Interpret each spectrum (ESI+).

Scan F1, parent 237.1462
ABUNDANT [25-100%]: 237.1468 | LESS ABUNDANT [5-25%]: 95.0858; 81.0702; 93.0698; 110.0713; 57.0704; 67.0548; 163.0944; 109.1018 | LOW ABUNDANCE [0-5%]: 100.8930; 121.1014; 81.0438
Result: Likely formula C12H22O3 ([M+Na]+, ion C12H22NaO3+). This scan alone may not settle the call. Observed at 5.4 min.
Annotated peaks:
57.0704: C4H9+
67.0548: C5H7+
81.0702: C6H9+
93.0698: C7H9+
95.0858: C7H11+
109.1018: C8H13+
121.1014: C9H13+
237.1468: precursor

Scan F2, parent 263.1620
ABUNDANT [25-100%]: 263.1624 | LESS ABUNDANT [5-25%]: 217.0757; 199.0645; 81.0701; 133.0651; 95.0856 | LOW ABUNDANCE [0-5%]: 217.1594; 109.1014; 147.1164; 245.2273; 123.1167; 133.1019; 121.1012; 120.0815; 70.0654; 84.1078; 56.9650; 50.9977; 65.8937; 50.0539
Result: Low-mass fragments fit 123.1167 C9H15+, 121.1012 C9H13+, 109.1014 C8H13+, 95.0856 C7H11+, 81.0701 C6H9+, 70.0654 C4H8N+. Often a marker: 70.0654 (proline immonium); isomers are possible. Observed at 5.8 min.

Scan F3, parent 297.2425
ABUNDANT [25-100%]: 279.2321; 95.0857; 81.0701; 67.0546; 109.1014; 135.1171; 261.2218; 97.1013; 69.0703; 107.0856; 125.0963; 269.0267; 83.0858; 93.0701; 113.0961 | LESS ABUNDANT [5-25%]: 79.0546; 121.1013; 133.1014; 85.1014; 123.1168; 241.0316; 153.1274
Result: Tentatively the lipid FA 18:1;O2 (C18H34O4, [M+H-H2O]+). Observed at 5.2 min.
Annotated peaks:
67.0546: C5H7+
69.0703: C5H9+
79.0546: C6H7+
81.0701: C6H9+
83.0858: C6H11+
85.1014: C6H13+
93.0701: C7H9+
95.0857: C7H11+
97.1013: C7H13+
107.0856: C8H11+
109.1014: C8H13+
113.0961: C7H13O+
121.1013: C9H13+
123.1168: C9H15+
125.0963: C8H13O+
133.1014: C10H13+
135.1171: C10H15+
153.1274: C10H17O+
261.2218: C18H29O+ (2 H2O lost)
279.2321: C18H31O2+ (H2O lost)

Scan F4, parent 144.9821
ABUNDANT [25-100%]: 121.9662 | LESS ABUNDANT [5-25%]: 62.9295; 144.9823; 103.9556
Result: Reads as inorganic or metal-containing ion. Observed at 11.8 min.

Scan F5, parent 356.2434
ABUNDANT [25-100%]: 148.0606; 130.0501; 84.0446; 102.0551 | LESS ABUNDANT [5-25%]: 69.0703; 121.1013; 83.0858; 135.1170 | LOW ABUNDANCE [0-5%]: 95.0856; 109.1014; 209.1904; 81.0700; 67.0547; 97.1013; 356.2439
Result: Tentatively the lipid FA 14:1 amide of glutamic acid (C19H33NO5, [M+H]+). Observed at 5.8 min.
Annotated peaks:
69.0703: C5H9+
83.0858: C6H11+
84.0446: C4H6NO+
95.0856: C7H11+
102.0551: C4H8NO2+
109.1014: C8H13+
121.1013: C9H13+
130.0501: C5H8NO3+
135.1170: C10H15+
148.0606: C5H10NO4+
209.1904: C14H25O+
356.2439: precursor

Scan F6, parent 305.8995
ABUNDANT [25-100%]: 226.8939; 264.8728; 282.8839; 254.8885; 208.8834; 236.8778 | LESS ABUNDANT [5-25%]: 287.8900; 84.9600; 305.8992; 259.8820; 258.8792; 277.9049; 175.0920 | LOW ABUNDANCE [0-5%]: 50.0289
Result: Reads as inorganic or metal-containing ion. Observed at 12.0 min.

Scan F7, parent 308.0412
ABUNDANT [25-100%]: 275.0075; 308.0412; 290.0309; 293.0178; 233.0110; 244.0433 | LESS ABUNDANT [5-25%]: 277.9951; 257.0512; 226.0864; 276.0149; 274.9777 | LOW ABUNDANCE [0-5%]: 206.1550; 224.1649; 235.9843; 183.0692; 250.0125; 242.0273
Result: Mass differences fit H2O to 290.0309. Tentative formulas, best first: C14H14NO3S2+ (71% of fragment height). Observed at 5.8 min.

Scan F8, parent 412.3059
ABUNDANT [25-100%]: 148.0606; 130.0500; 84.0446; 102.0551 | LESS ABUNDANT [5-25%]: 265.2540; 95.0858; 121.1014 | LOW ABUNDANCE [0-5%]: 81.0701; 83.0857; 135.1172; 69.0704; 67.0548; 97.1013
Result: Tentatively the lipid FA 18:1 amide of glutamic acid (C23H41NO5, [M+H]+). Observed at 7.1 min.
Annotated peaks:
81.0701: C6H9+
83.0857: C6H11+
84.0446: C4H6NO+
95.0858: C7H11+
102.0551: C4H8NO2+
121.1014: C9H13+
130.0500: C5H8NO3+
148.0606: C5H10NO4+

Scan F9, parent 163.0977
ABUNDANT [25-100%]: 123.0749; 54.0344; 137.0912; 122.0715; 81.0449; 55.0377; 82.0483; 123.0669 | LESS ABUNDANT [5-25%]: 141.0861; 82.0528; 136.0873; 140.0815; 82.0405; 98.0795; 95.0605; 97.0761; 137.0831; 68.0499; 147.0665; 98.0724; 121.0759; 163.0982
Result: Composition C8H11N4+; not identified further. Observed at 11.0 min.
Annotated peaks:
54.0344: C3H4N+
68.0499: C4H6N+ (C4H5N3 lost)
81.0449: C4H5N2+ (C4H6N2 lost)
82.0405: C3H4N3+ (C5H7N lost)
95.0605: C5H7N2+ (C3H4N2 lost)
97.0761: C5H9N2+ (C3H2N2 lost)
98.0724: C4H8N3+ (C4H3N lost)
121.0759: C7H9N2+ (CH2N2 lost)
122.0715: C6H8N3+ (C2H3N lost)
123.0669: C5H7N4+ (C3H4 lost)
136.0873: C7H10N3+ (HCN lost)
137.0831: C6H9N4+ (C2H2 lost)
147.0665: C7H7N4+ (CH4 lost)
163.0982: precursor

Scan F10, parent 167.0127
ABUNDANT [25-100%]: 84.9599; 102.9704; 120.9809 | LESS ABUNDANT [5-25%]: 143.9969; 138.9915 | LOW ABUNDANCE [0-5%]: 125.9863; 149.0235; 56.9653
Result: Reads as inorganic or metal-containing ion. Observed at 6.3 min.

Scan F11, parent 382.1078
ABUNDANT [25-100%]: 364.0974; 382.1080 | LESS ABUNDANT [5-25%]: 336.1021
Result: Best ion formula, uncertain: C24H16NO4+. Observed at 5.7 min.
Annotated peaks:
336.1021: C23H14NO2+ (CH2O2 lost)
364.0974: C24H14NO3+ (H2O lost)
382.1080: precursor

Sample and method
Species named by the depositors: Bacteria
Mass spectrometer: Q Exactive
Strain: JB182
Treatment: iron added
Study: Cheese culture extracts 20190516
Keywords: cheese, bacteria, siderophore
